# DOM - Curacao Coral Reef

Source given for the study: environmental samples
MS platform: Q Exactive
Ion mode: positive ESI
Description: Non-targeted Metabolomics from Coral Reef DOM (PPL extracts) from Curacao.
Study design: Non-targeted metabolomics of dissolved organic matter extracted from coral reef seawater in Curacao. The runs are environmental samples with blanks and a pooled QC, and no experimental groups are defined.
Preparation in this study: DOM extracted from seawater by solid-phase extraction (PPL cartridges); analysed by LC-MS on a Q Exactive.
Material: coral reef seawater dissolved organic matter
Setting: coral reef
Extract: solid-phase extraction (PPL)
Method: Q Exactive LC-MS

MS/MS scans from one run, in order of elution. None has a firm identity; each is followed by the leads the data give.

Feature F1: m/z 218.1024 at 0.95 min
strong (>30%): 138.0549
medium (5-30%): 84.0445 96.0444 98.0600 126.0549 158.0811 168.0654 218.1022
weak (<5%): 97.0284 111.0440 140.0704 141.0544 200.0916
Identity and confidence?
[M+H-H2O]+ of C9H17NO6; a weak lead is COC1C(CO)OC(O)C(NC(C)=O)C1O or something close to it. (p = 0.50).
Assigned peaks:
- 218.1022: C9H16NO5+ (precursor)
- 168.0654: C8H10NO3+ loss of CH6O2
- 158.0811: C7H12NO3+ loss of C2H4O2
- 138.0549: C7H8NO2+ loss of C2H8O3
- 126.0549: C6H8NO2+ loss of C3H8O3
- 98.0600: C5H8NO+
- 96.0444: C5H6NO+
- 84.0445: C4H6NO+
Candidates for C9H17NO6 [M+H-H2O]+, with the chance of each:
- COC1C(CO)OC(O)C(NC(C)=O)C1O: 16%
- COC1C(O)C(CO)OC(O)C1NC(C)=O: 16%
- COCC1OC(O)C(NC(C)=O)C(O)C1O: 9%
- Methyl 2-acetamido-2-deoxy-glucopyranoside, COC1OC(CO)C(O)C(O)C1NC(C)=O: 7%
- not listed: 52%

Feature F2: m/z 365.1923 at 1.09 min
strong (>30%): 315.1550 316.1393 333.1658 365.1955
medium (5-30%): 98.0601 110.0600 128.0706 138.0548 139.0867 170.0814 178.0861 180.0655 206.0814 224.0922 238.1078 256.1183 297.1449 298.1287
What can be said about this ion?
Tentative composition C15H29N2O8+. (p = 0.64).
Assigned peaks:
- 365.1955: C15H29N2O8+ (precursor)
- 333.1658: C14H25N2O7+ loss of CH4O
- 316.1393: C14H22NO7+ loss of CH7NO
- 315.1550: C14H23N2O6+ loss of CH6O2
- 298.1287: C14H20NO6+ loss of CH9NO2
- 297.1449: C14H21N2O5+ loss of CH8O3
- 256.1183: C12H18NO5+
- 238.1078: C12H16NO4+
- 180.0655: C9H10NO3+
- 178.0861: C10H12NO2+
- 170.0814: C8H12NO3+
- 139.0867: C7H11N2O+
- 138.0548: C7H8NO2+
- 128.0706: C6H10NO2+
- 110.0600: C6H8NO+
- 98.0601: C5H8NO+

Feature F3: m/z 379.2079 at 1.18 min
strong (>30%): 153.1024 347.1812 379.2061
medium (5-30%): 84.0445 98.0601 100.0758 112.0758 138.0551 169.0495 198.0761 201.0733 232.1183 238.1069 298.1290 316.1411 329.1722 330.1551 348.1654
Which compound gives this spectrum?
Tentative composition C16H31N2O8+. Another ion of the same compound would help confirm this. (p = 0.84).
Assigned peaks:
- 379.2061: C16H31N2O8+ (precursor)
- 348.1654: C15H26NO8+ loss of CH5N
- 347.1812: C15H27N2O7+ loss of CH4O
- 330.1551: C15H24NO7+ loss of CH7NO
- 298.1290: C14H20NO6+ loss of C2H11NO2
- 232.1183: C10H18NO5+
- 198.0761: C9H12NO4+
- 169.0495: C8H9O4+
- 153.1024: C8H13N2O+
- 138.0551: C7H8NO2+
- 112.0758: C6H10NO+
- 100.0758: C5H10NO+
- 98.0601: C5H8NO+
- 84.0445: C4H6NO+

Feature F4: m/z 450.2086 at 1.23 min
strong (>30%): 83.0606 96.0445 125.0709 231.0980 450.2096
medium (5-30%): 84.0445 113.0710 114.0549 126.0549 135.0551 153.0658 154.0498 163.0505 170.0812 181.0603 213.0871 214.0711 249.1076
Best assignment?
Formula candidates: C18H32N3O10+, score 0.70. If right, neutral C18H31N3O10, [M+H]+. Under C18H32N3O10+: assigned ions: 249.1076 C9H17N2O6+, 231.0980 C9H15N2O5+, 214.0711 C9H12NO5+, 213.0871 C9H13N2O4+, 181.0603 C8H9N2O3+, 170.0812 C8H12NO3+, 163.0505 C8H7N2O2+, 154.0498 C7H8NO3+, 153.0658 C7H9N2O2+, 135.0551 C7H7N2O+, 126.0549 C6H8NO2+, 125.0709 C6H9N2O+, 114.0549 C5H8NO2+, 113.0710 C5H9N2O+, 96.0445 C5H6NO+, 84.0445 C4H6NO+, 83.0606 C4H7N2+.

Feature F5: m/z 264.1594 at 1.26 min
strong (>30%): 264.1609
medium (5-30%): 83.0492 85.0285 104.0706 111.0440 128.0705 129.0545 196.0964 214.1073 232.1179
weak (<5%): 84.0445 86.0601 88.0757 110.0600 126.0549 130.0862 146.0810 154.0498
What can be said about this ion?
Composition C15H22NO3+; not identified further. (p = 1.00).
Assigned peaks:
- 264.1609: C15H22NO3+ (precursor)
- 196.0964: C10H14NO3+ loss of C5H8
- 154.0498: C7H8NO3+
- 146.0810: C6H12NO3+
- 130.0862: C6H12NO2+
- 129.0545: C6H9O3+
- 128.0705: C6H10NO2+
- 126.0549: C6H8NO2+
- 111.0440: C6H7O2+
- 110.0600: C6H8NO+
- 104.0706: C4H10NO2+
- 88.0757: C4H10NO+
- 86.0601: C4H8NO+
- 85.0285: C4H5O2+
- 84.0445: C4H6NO+
- 83.0492: C5H7O+

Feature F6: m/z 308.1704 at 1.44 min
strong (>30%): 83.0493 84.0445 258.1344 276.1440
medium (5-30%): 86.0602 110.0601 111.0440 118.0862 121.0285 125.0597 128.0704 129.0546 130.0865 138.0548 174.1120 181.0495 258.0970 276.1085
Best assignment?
Tentative composition C13H26NO7+. Another ion of the same compound would help confirm this. (p = 0.73).
Assigned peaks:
- 276.1440: C12H22NO6+ loss of CH4O
- 258.1344: C12H20NO5+ loss of CH6O2
- 174.1120: C8H16NO3+
- 138.0548: C7H8NO2+
- 130.0865: C6H12NO2+
- 129.0546: C6H9O3+
- 128.0704: C6H10NO2+
- 125.0597: C7H9O2+
- 121.0285: C7H5O2+
- 118.0862: C5H12NO2+
- 111.0440: C6H7O2+
- 110.0601: C6H8NO+
- 86.0602: C4H8NO+
- 84.0445: C4H6NO+
- 83.0493: C5H7O+

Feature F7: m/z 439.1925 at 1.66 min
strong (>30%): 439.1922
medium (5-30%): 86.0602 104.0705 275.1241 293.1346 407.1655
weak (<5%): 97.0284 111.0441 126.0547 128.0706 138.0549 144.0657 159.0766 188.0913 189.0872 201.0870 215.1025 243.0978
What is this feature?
Tentative composition C17H31N2O11+. (p = 0.80).
Assigned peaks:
- 439.1922: C17H31N2O11+ (precursor)
- 407.1655: C16H27N2O10+ loss of CH4O
- 293.1346: C11H21N2O7+
- 275.1241: C11H19N2O6+
- 243.0978: C10H15N2O5+
- 215.1025: C9H15N2O4+
- 201.0870: C8H13N2O4+
- 189.0872: C7H13N2O4+
- 188.0913: C8H14NO4+
- 159.0766: C6H11N2O3+
- 144.0657: C6H10NO3+
- 138.0549: C7H8NO2+
- 128.0706: C6H10NO2+
- 126.0547: C6H8NO2+
- 111.0441: C6H7O2+
- 104.0705: C4H10NO2+
- 97.0284: C5H5O2+
- 86.0602: C4H8NO+

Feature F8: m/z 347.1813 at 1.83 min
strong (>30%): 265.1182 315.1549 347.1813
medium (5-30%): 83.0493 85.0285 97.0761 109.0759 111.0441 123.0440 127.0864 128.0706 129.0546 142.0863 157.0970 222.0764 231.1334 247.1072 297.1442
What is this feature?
C15H27N2O7+; most likely C15H26N2O7 as [M+H]+. No structure assigned. (p = 0.86).
Assigned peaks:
- 347.1813: C15H27N2O7+ (precursor)
- 315.1549: C14H23N2O6+ loss of CH4O
- 297.1442: C14H21N2O5+ loss of CH6O2
- 265.1182: C13H17N2O4+ loss of C2H10O3
- 247.1072: C13H15N2O3+
- 231.1334: C10H19N2O4+
- 157.0970: C7H13N2O2+
- 142.0863: C7H12NO2+
- 129.0546: C6H9O3+
- 128.0706: C6H10NO2+
- 127.0864: C6H11N2O+
- 123.0440: C7H7O2+
- 111.0441: C6H7O2+
- 109.0759: C6H9N2+
- 97.0761: C5H9N2+
- 85.0285: C4H5O2+
- 83.0493: C5H7O+

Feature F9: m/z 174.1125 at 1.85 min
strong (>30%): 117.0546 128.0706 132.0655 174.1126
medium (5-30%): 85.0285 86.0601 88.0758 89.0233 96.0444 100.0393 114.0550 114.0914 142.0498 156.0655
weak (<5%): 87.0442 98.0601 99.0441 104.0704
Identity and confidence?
C8H16NO3+; most likely C8H15NO3 as [M+H]+. No structure assigned. (p = 0.89).
Assigned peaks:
- 174.1126: C8H16NO3+ (precursor)
- 132.0655: C5H10NO3+ loss of C3H6
- 128.0706: C6H10NO2+ loss of C2H6O
- 117.0546: C5H9O3+ loss of C3H7N
- 114.0914: C6H12NO+ loss of C2H4O2
- 114.0550: C5H8NO2+ loss of C3H8O
- 100.0393: C4H6NO2+ loss of C4H10O
- 99.0441: C5H7O2+ loss of C3H9NO
- 96.0444: C5H6NO+ loss of C3H10O2
- 89.0233: C3H5O3+ loss of C5H11N
- 88.0758: C4H10NO+ loss of C4H6O2
- 87.0442: C4H7O2+ loss of C4H9NO
- 86.0601: C4H8NO+ loss of C4H8O2
- 85.0285: C4H5O2+ loss of C4H11NO

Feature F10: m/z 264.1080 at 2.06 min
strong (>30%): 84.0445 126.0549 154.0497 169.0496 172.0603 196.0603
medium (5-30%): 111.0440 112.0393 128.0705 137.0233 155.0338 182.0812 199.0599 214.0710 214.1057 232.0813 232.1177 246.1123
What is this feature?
C10H18NO7+; most likely C10H17NO7 as [M+H]+. No structure assigned. (p = 0.87).
Assigned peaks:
- 232.0813: C9H14NO6+ loss of CH4O
- 214.0710: C9H12NO5+ loss of CH6O2
- 199.0599: C9H11O5+ loss of CH7NO2
- 196.0603: C9H10NO4+ loss of CH8O3
- 182.0812: C9H12NO3+ loss of CH6O4
- 172.0603: C7H10NO4+ loss of C3H8O3
- 169.0496: C8H9O4+ loss of C2H9NO3
- 155.0338: C7H7O4+
- 154.0497: C7H8NO3+
- 137.0233: C7H5O3+
- 128.0705: C6H10NO2+
- 126.0549: C6H8NO2+
- 112.0393: C5H6NO2+
- 111.0440: C6H7O2+
- 84.0445: C4H6NO+

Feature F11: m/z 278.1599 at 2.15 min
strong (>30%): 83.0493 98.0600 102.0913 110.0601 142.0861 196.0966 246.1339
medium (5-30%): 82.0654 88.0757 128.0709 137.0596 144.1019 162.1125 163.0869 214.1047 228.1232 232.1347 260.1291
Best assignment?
C12H24NO6+; most likely C12H23NO6 as [M+H]+. No structure assigned. (p = 0.83).
Assigned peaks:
- 246.1339: C11H20NO5+ loss of CH4O
- 228.1232: C11H18NO4+ loss of CH6O2
- 196.0966: C10H14NO3+ loss of C2H10O3
- 162.1125: C7H16NO3+
- 144.1019: C7H14NO2+
- 142.0861: C7H12NO2+
- 137.0596: C8H9O2+
- 128.0709: C6H10NO2+
- 110.0601: C6H8NO+
- 102.0913: C5H12NO+
- 98.0600: C5H8NO+
- 88.0757: C4H10NO+
- 83.0493: C5H7O+
- 82.0654: C5H8N+

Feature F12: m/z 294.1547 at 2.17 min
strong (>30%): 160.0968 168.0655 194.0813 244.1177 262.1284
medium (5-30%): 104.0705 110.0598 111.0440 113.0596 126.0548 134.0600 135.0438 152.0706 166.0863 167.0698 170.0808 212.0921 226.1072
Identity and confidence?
C12H24NO7+; most likely C12H23NO7 as [M+H]+. No structure assigned. (p = 0.88).
Assigned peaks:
- 262.1284: C11H20NO6+ loss of CH4O
- 244.1177: C11H18NO5+ loss of CH6O2
- 226.1072: C11H16NO4+ loss of CH8O3
- 212.0921: C10H14NO4+ loss of C2H10O3
- 194.0813: C10H12NO3+
- 167.0698: C9H11O3+
- 166.0863: C9H12NO2+
- 160.0968: C7H14NO3+
- 152.0706: C8H10NO2+
- 135.0438: C8H7O2+
- 134.0600: C8H8NO+
- 126.0548: C6H8NO2+
- 113.0596: C6H9O2+
- 111.0440: C6H7O2+
- 110.0598: C6H8NO+
- 104.0705: C4H10NO2+

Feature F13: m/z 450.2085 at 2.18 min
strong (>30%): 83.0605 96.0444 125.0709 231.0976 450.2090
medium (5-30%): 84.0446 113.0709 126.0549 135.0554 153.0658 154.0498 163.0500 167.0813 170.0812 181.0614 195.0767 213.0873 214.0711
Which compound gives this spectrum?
Formula candidates: C18H32N3O10+, score 0.71. If right, neutral C18H31N3O10, [M+H]+. Under C18H32N3O10+: main product ions: 231.0976 C9H15N2O5+, 214.0711 C9H12NO5+, 213.0873 C9H13N2O4+, 195.0767 C9H11N2O3+, 181.0614 C8H9N2O3+, 170.0812 C8H12NO3+, 167.0813 C8H11N2O2+, 163.0500 C8H7N2O2+, 154.0498 C7H8NO3+, 153.0658 C7H9N2O2+, 135.0554 C7H7N2O+, 126.0549 C6H8NO2+, 125.0709 C6H9N2O+, 113.0709 C5H9N2O+, 96.0444 C5H6NO+, 84.0446 C4H6NO+, 83.0605 C4H7N2+.

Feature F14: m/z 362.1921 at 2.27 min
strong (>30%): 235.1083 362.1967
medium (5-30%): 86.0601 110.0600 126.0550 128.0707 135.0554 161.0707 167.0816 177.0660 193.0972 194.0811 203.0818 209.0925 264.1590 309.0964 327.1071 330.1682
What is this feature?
Low-mass fragments fit 167.0816 C8H11N2O2+, 128.0707 C6H10NO2+, 126.0550 C6H8NO2+, 110.0600 C6H8NO+, 86.0601 C4H8NO+. Formula candidates: C15H28N3O7+, score 0.12.

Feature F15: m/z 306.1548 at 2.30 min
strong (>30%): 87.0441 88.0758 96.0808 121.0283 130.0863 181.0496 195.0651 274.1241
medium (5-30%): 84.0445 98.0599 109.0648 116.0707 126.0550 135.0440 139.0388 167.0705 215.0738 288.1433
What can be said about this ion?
Composition C13H24NO7+; not identified further. A better scan would help confirm this. (p = 0.96).
Assigned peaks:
- 288.1433: C13H22NO6+ loss of H2O
- 195.0651: C10H11O4+
- 167.0705: C9H11O3+
- 139.0388: C7H7O3+
- 135.0440: C8H7O2+
- 130.0863: C6H12NO2+
- 126.0550: C6H8NO2+
- 121.0283: C7H5O2+
- 116.0707: C5H10NO2+
- 109.0648: C7H9O+
- 98.0599: C5H8NO+
- 96.0808: C6H10N+
- 88.0758: C4H10NO+
- 87.0441: C4H7O2+
- 84.0445: C4H6NO+

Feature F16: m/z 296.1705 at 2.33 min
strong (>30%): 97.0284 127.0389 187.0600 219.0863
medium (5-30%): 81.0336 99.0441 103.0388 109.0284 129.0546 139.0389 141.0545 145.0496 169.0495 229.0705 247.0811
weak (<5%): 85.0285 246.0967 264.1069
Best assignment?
Tentative composition C12H26NO7+. (p = 0.75).
Assigned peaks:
- 219.0863: C9H15O6+ loss of C3H11NO
- 145.0496: C6H9O4+
- 141.0545: C7H9O3+
- 139.0389: C7H7O3+
- 129.0546: C6H9O3+
- 127.0389: C6H7O3+
- 109.0284: C6H5O2+
- 103.0388: C4H7O3+
- 99.0441: C5H7O2+
- 97.0284: C5H5O2+
- 85.0285: C4H5O2+
- 81.0336: C5H5O+

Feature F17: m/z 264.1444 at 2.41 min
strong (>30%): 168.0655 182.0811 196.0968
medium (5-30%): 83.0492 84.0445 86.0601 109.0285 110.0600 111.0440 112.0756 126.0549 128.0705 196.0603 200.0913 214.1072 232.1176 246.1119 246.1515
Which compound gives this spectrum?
C11H22NO6+; most likely C11H21NO6 as [M+H]+. No structure assigned. (p = 0.86).
Assigned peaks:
- 232.1176: C10H18NO5+ loss of CH4O
- 214.1072: C10H16NO4+ loss of CH6O2
- 200.0913: C9H14NO4+ loss of C2H8O2
- 196.0968: C10H14NO3+ loss of CH8O3
- 182.0811: C9H12NO3+ loss of C2H10O3
- 168.0655: C8H10NO3+ loss of C3H12O3
- 128.0705: C6H10NO2+
- 126.0549: C6H8NO2+
- 112.0756: C6H10NO+
- 111.0440: C6H7O2+
- 110.0600: C6H8NO+
- 109.0285: C6H5O2+
- 86.0601: C4H8NO+
- 84.0445: C4H6NO+
- 83.0492: C5H7O+

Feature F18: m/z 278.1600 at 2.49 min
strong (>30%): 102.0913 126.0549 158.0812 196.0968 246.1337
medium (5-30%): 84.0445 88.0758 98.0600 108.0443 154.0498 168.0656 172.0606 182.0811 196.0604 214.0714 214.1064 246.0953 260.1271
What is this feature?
C12H24NO6+; most likely C12H23NO6 as [M+H]+. No structure assigned. (p = 0.85).
Assigned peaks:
- 246.1337: C11H20NO5+ loss of CH4O
- 214.1064: C10H16NO4+ loss of C2H8O2
- 196.0968: C10H14NO3+ loss of C2H10O3
- 182.0811: C9H12NO3+ loss of C3H12O3
- 158.0812: C7H12NO3+
- 126.0549: C6H8NO2+
- 108.0443: C6H6NO+
- 102.0913: C5H12NO+
- 98.0600: C5H8NO+
- 88.0758: C4H10NO+
- 84.0445: C4H6NO+

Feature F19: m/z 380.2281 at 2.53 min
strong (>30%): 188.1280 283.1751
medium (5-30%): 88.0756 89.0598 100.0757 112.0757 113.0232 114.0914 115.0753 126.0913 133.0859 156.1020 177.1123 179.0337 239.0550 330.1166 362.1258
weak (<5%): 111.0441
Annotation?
Tentative composition C17H34NO8+. (p = 0.59).
Assigned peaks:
- 283.1751: C12H27O7+ loss of C5H7NO
- 188.1280: C9H18NO3+
- 179.0337: C9H7O4+
- 177.1123: C8H17O4+
- 156.1020: C8H14NO2+
- 133.0859: C6H13O3+
- 126.0913: C7H12NO+
- 115.0753: C6H11O2+
- 114.0914: C6H12NO+
- 113.0232: C5H5O3+
- 112.0757: C6H10NO+
- 111.0441: C6H7O2+
- 100.0757: C5H10NO+
- 89.0598: C4H9O2+
- 88.0756: C4H10NO+

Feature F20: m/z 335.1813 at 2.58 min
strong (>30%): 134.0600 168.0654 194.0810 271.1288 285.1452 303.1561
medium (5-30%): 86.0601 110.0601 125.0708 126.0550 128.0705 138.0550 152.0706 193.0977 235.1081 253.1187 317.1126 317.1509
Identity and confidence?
Tentative composition C14H27N2O7+. Another ion of the same compound would help confirm this. (p = 0.88).
Assigned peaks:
- 285.1452: C13H21N2O5+ loss of CH6O2
- 271.1288: C12H19N2O5+ loss of C2H8O2
- 253.1187: C12H17N2O4+ loss of C2H10O3
- 235.1081: C12H15N2O3+
- 168.0654: C8H10NO3+
- 152.0706: C8H10NO2+
- 138.0550: C7H8NO2+
- 134.0600: C8H8NO+
- 128.0705: C6H10NO2+
- 126.0550: C6H8NO2+
- 125.0708: C6H9N2O+
- 110.0601: C6H8NO+
- 86.0601: C4H8NO+

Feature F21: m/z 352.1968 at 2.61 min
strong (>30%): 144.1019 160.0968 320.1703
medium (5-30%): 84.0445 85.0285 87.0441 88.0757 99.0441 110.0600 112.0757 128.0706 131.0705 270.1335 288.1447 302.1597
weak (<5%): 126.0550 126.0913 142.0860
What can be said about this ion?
Losses from the precursor: CH4O to 320.1703. Formula candidates: C15H30NO8+, score 0.90. Under C15H30NO8+: assigned ions: 320.1703 C14H26NO7+, 302.1597 C14H24NO6+, 288.1447 C13H22NO6+, 270.1335 C13H20NO5+, 160.0968 C7H14NO3+, 131.0705 C6H11O3+, 99.0441 C5H7O2+, 87.0441 C4H7O2+, 85.0285 C4H5O2+.

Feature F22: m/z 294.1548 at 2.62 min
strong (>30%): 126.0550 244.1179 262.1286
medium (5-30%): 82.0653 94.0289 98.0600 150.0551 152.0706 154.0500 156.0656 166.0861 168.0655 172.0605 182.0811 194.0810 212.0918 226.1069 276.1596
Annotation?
C12H24NO7+; most likely C12H23NO7 as [M+H]+. No structure assigned. (p = 0.89).
Assigned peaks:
- 262.1286: C11H20NO6+ loss of CH4O
- 244.1179: C11H18NO5+ loss of CH6O2
- 226.1069: C11H16NO4+ loss of CH8O3
- 212.0918: C10H14NO4+ loss of C2H10O3
- 194.0810: C10H12NO3+
- 182.0811: C9H12NO3+
- 166.0861: C9H12NO2+
- 156.0656: C7H10NO3+
- 154.0500: C7H8NO3+
- 152.0706: C8H10NO2+
- 150.0551: C8H8NO2+
- 126.0550: C6H8NO2+
- 98.0600: C5H8NO+
- 94.0289: C5H4NO+
- 82.0653: C5H8N+

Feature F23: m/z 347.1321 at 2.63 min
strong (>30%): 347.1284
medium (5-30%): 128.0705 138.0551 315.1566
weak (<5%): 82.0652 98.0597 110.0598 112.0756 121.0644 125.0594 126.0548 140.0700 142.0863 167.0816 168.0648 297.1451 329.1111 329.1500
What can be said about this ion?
Low-mass fragments fit 167.0816 C8H11N2O2+, 142.0863 C7H12NO2+, 138.0551 C7H8NO2+, 128.0705 C6H10NO2+, 126.0548 C6H8NO2+, 125.0594 C7H9O2+, 121.0644 C8H9O+, 112.0756 C6H10NO+, 110.0598 C6H8NO+, 98.0597 C5H8NO+, 82.0652 C5H8N+.

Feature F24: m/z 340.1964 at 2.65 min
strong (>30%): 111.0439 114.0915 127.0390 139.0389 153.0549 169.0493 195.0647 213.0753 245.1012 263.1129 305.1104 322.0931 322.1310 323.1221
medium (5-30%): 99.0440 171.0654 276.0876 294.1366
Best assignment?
Low-mass fragments fit 139.0389 C7H7O3+, 127.0390 C6H7O3+, 114.0915 C6H12NO+, 111.0439 C6H7O2+, 99.0440 C5H7O2+.

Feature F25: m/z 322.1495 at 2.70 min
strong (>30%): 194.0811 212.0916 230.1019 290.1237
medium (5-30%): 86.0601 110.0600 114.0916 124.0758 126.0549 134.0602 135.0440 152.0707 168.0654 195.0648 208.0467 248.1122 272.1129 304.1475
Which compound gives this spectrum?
Tentative composition C13H24NO8+. (p = 0.54).
Assigned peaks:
- 290.1237: C12H20NO7+ loss of CH4O
- 272.1129: C12H18NO6+ loss of CH6O2
- 248.1122: C10H18NO6+ loss of C3H6O2
- 230.1019: C10H16NO5+ loss of C3H8O3
- 212.0916: C10H14NO4+
- 195.0648: C10H11O4+
- 194.0811: C10H12NO3+
- 168.0654: C8H10NO3+
- 152.0707: C8H10NO2+
- 135.0440: C8H7O2+
- 134.0602: C8H8NO+
- 126.0549: C6H8NO2+
- 124.0758: C7H10NO+
- 114.0916: C6H12NO+
- 110.0600: C6H8NO+
- 86.0601: C4H8NO+
Candidates, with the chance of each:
- COC1OC(C)C(NC(=O)C(O)CCOC(C)=O)C(O)C1O as [M+H]+: 19%
- Camiglibose, COC1OC(CN2CC(O)C(O)C(O)C2CO)C(O)C(O)C1O as [M+H-H2O]+: 14%
- COC1OC(C)C(NC(=O)C(CCO)OC(C)=O)C(O)C1O as [M+H]+: 8%
- not listed: 59%
